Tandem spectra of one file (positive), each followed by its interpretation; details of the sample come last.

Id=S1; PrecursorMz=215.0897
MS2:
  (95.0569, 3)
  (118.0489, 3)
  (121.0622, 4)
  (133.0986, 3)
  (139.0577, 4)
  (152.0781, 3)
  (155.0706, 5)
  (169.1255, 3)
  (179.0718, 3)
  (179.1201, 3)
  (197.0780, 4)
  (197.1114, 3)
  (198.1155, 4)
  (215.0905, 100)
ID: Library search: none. No confident formula. Neutral losses: H2O to 197.0780. Elutes at 1.8 min.

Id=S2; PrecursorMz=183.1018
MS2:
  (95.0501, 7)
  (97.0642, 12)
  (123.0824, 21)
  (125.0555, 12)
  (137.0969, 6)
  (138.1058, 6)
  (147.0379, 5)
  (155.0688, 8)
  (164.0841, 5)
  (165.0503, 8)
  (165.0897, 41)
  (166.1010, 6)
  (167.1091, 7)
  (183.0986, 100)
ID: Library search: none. No confident formula. Neutral losses: CH2O2 to 137.0969. Low-mass fragments fit 137.0969 C9H13O+, 95.0501 C6H7O+. Elutes at 1.8 min.

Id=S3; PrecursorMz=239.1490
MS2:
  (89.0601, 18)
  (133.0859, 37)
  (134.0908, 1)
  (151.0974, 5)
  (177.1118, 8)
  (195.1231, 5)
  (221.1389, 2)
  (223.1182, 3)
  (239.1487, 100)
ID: [M+H]+ of C10H22O6, probably pentaethylene glycol, OCCOCCOCCOCCOCCO. Class: Organooxygen compounds. Confidence 0.87. Elutes at 1.8 min.
Peaks:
  89.0601 = C4H9O2+
  133.0859 = C6H13O3+
  151.0974 = C6H15O4+ (loss of C4H8O2)
  177.1118 = C8H17O4+ (loss of C2H6O2)
  195.1231 = C8H19O5+ (loss of C2H4O)
  221.1389 = C10H21O5+ (loss of H2O)
  223.1182 = C9H19O6+ (loss of CH4)
  239.1487 = precursor
Chance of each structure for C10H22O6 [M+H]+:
  0.87 pentaethylene glycol, OCCOCCOCCOCCOCCO
  0.13 other

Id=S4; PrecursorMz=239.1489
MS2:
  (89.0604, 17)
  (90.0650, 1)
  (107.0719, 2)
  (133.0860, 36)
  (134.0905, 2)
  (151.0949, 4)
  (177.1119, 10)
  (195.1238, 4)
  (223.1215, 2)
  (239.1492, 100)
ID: [M+H]+ of C10H22O6, probably pentaethylene glycol, OCCOCCOCCOCCOCCO. Class: Organooxygen compounds. Confidence 0.87. Elutes at 1.8 min.
Peaks:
  89.0604 = C4H9O2+
  133.0860 = C6H13O3+
  177.1119 = C8H17O4+ (loss of C2H6O2)
  195.1238 = C8H19O5+ (loss of C2H4O)
  239.1492 = precursor
Chance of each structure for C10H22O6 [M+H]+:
  0.87 pentaethylene glycol, OCCOCCOCCOCCOCCO
  0.13 other

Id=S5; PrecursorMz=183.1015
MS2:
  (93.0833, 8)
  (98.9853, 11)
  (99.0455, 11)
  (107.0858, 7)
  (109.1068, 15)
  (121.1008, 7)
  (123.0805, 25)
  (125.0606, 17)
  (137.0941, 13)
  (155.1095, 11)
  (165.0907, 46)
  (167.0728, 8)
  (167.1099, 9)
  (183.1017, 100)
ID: C10H15O3+; most likely C10H14O3 as [M+H]+. No structure assigned. Confidence 0.74. Elutes at 1.8 min.
Peaks:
  107.0858 = C8H11+ (loss of C2H4O3)
  121.1008 = C9H13+ (loss of CH2O3)
  123.0805 = C8H11O+ (loss of C2H4O2)
  125.0606 = C7H9O2+ (loss of C3H6O)
  165.0907 = C10H13O2+ (loss of H2O)
  183.1017 = precursor

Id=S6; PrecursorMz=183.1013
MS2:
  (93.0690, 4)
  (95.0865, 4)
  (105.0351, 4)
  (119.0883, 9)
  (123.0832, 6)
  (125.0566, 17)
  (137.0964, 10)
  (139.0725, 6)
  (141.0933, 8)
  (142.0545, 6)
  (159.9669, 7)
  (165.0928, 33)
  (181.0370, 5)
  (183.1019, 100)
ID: C10H15O3+; most likely C10H14O3 as [M+H]+. No structure assigned. Elutes at 1.8 min.

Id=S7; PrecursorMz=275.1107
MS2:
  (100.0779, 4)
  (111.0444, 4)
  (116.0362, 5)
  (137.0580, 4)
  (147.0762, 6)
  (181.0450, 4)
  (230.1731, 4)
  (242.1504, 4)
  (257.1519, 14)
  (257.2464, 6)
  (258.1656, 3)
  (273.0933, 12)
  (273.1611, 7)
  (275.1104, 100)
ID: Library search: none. No confident formula. Elutes at 1.8 min.

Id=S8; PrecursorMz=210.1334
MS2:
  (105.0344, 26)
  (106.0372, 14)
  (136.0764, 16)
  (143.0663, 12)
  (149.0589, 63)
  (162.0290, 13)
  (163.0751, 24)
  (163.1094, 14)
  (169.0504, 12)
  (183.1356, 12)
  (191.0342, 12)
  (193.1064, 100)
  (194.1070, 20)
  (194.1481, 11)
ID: Ion formula probably C8H20NO5+. This ion alone may not settle the call. Some main peaks are unassigned, so the spectrum may be mixed. Elutes at 1.9 min.

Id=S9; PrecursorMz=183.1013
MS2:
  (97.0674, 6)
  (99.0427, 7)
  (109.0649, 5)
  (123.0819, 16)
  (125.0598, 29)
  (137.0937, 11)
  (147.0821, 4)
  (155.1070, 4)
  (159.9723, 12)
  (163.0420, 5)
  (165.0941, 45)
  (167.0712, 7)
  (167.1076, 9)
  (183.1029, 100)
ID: Ion formula C10H15O3+; adduct and structure open. A better scan would help confirm this. Elutes at 1.9 min.

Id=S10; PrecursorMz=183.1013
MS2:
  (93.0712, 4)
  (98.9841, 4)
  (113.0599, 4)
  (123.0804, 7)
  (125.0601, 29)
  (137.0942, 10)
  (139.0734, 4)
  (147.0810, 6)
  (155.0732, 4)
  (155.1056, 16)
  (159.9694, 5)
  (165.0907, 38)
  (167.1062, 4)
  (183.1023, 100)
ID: C10H15O3+; most likely C10H14O3 as [M+H]+. No structure assigned. Confidence 0.89. Elutes at 1.9 min.
Peaks:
  113.0599 = C6H9O2+ (loss of C4H6O)
  123.0804 = C8H11O+ (loss of C2H4O2)
  125.0601 = C7H9O2+ (loss of C3H6O)
  147.0810 = C10H11O+ (loss of 2 H2O)
  155.1056 = C9H15O2+ (loss of CO)
  165.0907 = C10H13O2+ (loss of H2O)
  183.1023 = precursor

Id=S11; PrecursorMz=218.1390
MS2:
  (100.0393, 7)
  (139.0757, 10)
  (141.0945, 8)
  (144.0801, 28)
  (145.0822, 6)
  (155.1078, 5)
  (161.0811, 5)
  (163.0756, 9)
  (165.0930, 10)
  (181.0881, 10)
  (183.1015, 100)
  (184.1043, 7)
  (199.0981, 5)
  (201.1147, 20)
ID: C10H20NO4+; most likely C10H16O4 as [M+NH4]+. No structure assigned. A better scan would help confirm this. Confidence 0.92. Elutes at 1.9 min.
Peaks:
  139.0757 = C8H11O2+ (loss of C2H9NO2)
  161.0811 = C7H13O4+ (loss of C3H7N)
  183.1015 = C10H15O3+ (loss of H2O + NH3)
Chance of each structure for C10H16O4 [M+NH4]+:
  0.29 6,9-dioxo-decanoic acid, CC(=O)CCC(=O)CCCCC(=O)O
  0.04 2-[1-(carboxymethyl)cyclohexyl]acetic acid, O=C(O)CC1(CC(=O)O)CCCCC1
  0.67 other

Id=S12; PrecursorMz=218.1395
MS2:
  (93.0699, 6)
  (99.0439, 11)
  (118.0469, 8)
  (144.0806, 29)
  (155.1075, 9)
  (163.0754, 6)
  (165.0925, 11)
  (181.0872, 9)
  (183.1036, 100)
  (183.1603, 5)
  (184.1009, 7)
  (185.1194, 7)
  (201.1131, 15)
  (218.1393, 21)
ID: Ion formula C10H20NO4+; adduct and structure open. A better scan would help confirm this. Elutes at 2.0 min.

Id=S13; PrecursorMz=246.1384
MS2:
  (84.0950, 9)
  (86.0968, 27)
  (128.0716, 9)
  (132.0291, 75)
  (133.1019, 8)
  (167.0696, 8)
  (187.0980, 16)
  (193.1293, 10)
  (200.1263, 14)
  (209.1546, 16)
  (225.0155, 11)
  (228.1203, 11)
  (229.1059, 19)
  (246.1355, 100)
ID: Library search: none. No confident formula. Low-mass fragments fit 86.0968 C5H12N+. Elutes at 2.0 min.

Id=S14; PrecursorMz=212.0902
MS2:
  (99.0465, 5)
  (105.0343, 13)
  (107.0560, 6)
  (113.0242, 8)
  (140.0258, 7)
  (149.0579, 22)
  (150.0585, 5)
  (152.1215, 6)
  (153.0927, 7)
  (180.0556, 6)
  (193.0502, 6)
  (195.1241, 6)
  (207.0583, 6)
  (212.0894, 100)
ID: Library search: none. No confident formula. Elutes at 2.0 min.

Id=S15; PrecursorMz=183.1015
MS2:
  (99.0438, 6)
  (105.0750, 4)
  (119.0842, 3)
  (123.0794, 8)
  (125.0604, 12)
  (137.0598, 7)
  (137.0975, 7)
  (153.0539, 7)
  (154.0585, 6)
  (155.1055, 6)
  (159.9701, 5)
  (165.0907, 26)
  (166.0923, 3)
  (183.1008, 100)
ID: C10H15O3+; most likely C10H14O3 as [M+H]+. No structure assigned. Confidence 0.82. Elutes at 2.0 min.
Peaks:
  99.0438 = C5H7O2+ (loss of C5H8O)
  119.0842 = C9H11+ (loss of CH2O2 + H2O)
  123.0794 = C8H11O+ (loss of C2H4O2)
  125.0604 = C7H9O2+ (loss of C3H6O)
  137.0598 = C8H9O2+ (loss of C2H6O)
  153.0539 = C8H9O3+ (loss of C2H6)
  155.1055 = C9H15O2+ (loss of CO)
  165.0907 = C10H13O2+ (loss of H2O)
  183.1008 = precursor

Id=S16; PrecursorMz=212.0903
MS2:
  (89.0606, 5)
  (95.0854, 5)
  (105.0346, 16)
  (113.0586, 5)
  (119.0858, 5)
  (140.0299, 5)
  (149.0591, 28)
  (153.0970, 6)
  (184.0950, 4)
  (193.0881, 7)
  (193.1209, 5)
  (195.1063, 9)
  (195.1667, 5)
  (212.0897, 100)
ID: Ion formula probably C10H14NO4+. A better scan would help confirm this. Elutes at 2.0 min.

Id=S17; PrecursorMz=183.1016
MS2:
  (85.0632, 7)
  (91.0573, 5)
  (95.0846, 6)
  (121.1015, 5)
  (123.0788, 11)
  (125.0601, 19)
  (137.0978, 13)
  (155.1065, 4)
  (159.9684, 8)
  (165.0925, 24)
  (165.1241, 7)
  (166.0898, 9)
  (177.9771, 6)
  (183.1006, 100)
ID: C10H15O3+; most likely C10H14O3 as [M+H]+. No structure assigned. Elutes at 2.0 min.

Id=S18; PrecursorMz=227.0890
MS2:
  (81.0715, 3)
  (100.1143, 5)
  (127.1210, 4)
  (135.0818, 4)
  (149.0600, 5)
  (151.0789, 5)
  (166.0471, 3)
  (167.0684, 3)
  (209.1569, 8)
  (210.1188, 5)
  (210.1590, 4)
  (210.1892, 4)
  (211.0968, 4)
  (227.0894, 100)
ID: Ion formula probably C9H16NaO5+. This ion alone may not settle the call. Elutes at 2.1 min.

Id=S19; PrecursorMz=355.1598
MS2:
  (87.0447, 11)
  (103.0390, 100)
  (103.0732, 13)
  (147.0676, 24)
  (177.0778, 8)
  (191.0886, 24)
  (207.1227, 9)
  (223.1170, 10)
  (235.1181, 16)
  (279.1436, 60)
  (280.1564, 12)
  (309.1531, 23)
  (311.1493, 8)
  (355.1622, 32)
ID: Ion formula probably C14H27O10+. Confidence 0.74. Elutes at 2.1 min.
Peaks:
  87.0447 = C4H7O2+
  103.0390 = C4H7O3+
  207.1227 = C9H19O5+
  223.1170 = C9H19O6+
  235.1181 = C10H19O6+
  279.1436 = C12H23O7+ (loss of C2H4O3)
  309.1531 = C13H25O8+ (loss of CH2O2)
  355.1622 = precursor
Chance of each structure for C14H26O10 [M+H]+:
  0.15 O=C(O)OCCCOCCOCCOCCOCCCOC(=O)O
  0.04 COCCOC(=O)OCCOC(C)COCCOC(=O)OCCO
  0.81 other

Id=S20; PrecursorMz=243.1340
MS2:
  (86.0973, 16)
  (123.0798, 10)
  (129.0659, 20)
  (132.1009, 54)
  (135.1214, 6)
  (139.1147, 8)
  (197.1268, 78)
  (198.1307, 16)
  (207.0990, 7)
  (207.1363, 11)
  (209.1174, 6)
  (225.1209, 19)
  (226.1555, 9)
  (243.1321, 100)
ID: C11H19N2O4+; most likely C11H18N2O4 as [M+H]+. No structure assigned. Class: Carboxylic acids and derivatives. Confidence 0.85. Elutes at 2.3 min.
Peaks:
  86.0973 = C5H12N+
  123.0798 = C8H11O+
  129.0659 = C5H9N2O2+
  132.1009 = C6H14NO2+
  197.1268 = C10H17N2O2+ (loss of CH2O2)
  243.1321 = precursor
Chance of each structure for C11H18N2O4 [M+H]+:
  0.38 Pyroglutamylleucine, CC(C)CC(NC(=O)C1CCC(=O)N1)C(=O)O
  0.19 PyroglutamylIsoleucine, CCC(C)C(NC(=O)C1CCC(=O)N1)C(=O)O
  0.05 2-[(5-oxopyrrolidine-2-carbonyl)amino]hexanoic acid, CCCCC(NC(=O)C1CCC(=O)N1)C(=O)O
  0.38 other

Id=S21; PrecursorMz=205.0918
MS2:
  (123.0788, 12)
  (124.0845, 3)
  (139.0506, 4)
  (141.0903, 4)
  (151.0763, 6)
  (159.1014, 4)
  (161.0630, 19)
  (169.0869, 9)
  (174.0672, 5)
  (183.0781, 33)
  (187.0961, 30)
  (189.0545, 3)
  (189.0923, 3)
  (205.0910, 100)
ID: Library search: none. No confident formula. Elutes at 2.5 min.

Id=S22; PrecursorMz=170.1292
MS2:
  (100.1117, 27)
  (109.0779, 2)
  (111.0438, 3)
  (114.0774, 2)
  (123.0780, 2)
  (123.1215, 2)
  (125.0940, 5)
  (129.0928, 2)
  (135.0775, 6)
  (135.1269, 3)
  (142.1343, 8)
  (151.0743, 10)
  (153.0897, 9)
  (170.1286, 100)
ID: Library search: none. No confident formula. Neutral losses: CO to 142.1343. Low-mass fragments fit 100.1117 C6H14N+. Elutes at 2.5 min.

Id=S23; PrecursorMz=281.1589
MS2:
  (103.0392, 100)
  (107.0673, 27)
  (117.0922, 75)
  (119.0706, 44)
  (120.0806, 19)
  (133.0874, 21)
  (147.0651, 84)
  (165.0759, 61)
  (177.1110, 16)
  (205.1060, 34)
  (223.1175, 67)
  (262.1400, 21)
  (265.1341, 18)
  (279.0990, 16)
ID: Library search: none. No confident formula. Low-mass fragments fit 120.0806 C8H10N+, 119.0706 C5H11O3+, 103.0392 C4H7O3+. Elutes at 2.5 min.

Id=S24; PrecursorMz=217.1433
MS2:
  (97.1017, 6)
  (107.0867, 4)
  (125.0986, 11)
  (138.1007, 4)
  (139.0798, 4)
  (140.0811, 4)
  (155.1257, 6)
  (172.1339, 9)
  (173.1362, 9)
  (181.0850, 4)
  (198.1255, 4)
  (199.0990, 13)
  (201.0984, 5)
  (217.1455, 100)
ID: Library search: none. No confident formula. Low-mass fragments fit 172.1339 C9H18NO2+, 97.1017 C7H13+. Elutes at 2.7 min.

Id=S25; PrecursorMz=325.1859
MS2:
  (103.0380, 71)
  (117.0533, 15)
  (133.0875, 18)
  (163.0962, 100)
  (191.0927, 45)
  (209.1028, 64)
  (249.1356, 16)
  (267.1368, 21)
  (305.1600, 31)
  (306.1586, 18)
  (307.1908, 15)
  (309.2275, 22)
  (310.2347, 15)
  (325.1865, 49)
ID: The ion at 163.0962 would be the monomer if this is a proton-bound dimer. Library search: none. No confident formula. Low-mass fragments fit 117.0533 C5H9O3+, 103.0380 C4H7O3+. Elutes at 2.7 min.

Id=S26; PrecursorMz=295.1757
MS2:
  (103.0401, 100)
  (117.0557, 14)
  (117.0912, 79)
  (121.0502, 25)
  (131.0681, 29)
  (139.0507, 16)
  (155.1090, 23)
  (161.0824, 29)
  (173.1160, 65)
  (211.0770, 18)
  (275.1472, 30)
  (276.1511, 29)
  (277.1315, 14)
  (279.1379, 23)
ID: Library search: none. Ranked ion formulas (unconfirmed): C13H27O7+, score 0.48. Elutes at 2.9 min.

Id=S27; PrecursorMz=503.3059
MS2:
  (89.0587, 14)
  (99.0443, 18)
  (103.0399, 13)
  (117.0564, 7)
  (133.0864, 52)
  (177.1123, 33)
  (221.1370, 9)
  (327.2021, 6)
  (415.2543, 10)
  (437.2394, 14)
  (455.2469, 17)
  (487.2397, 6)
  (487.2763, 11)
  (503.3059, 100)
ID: [M+H]+ of C22H46O12, probably undecaethylene glycol, OCCOCCOCCOCCOCCOCCOCCOCCOCCOCCOCCO. Class: Organooxygen compounds. Confidence 0.75. Elutes at 2.9 min.
Peaks:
  89.0587 = C4H9O2+
  99.0443 = C5H7O2+
  103.0399 = C4H7O3+
  133.0864 = C6H13O3+
  177.1123 = C8H17O4+
  221.1370 = C10H21O5+
  327.2021 = C14H31O8+
  415.2543 = C18H39O10+ (loss of C4H8O2)
  437.2394 = C20H37O10+ (loss of C2H10O2)
  455.2469 = C20H39O11+ (loss of C2H8O)
  487.2763 = C21H43O12+ (loss of CH4)
  503.3059 = precursor
Chance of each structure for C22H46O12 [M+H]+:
  0.75 undecaethylene glycol, OCCOCCOCCOCCOCCOCCOCCOCCOCCOCCOCCO
  0.25 other

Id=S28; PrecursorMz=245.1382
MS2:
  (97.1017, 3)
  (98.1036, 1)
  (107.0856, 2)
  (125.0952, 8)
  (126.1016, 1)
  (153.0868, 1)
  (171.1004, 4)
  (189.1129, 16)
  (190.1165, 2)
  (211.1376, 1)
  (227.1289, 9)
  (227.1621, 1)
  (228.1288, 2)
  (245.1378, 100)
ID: Ion formula C12H21O5+; adduct and structure open. Confidence 0.96. Elutes at 3.0 min.
Peaks:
  97.1017 = C7H13+
  107.0856 = C8H11+
  125.0952 = C8H13O+
  171.1004 = C9H15O3+ (loss of C3H6O2)
  189.1129 = C9H17O4+ (loss of C3H4O)
  227.1289 = C12H19O4+ (loss of H2O)
  245.1378 = precursor

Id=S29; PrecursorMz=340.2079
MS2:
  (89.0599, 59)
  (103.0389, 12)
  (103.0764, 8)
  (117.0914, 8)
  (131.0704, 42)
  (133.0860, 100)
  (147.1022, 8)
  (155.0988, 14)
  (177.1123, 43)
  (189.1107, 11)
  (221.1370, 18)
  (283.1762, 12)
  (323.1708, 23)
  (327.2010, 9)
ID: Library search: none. No confident formula. Low-mass fragments fit 103.0764 C5H11O2+, 103.0389 C4H7O3+, 89.0599 C4H9O2+. Elutes at 3.2 min.

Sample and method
Study organism: Homo sapiens
Mass spectrometer: maXis
Preparation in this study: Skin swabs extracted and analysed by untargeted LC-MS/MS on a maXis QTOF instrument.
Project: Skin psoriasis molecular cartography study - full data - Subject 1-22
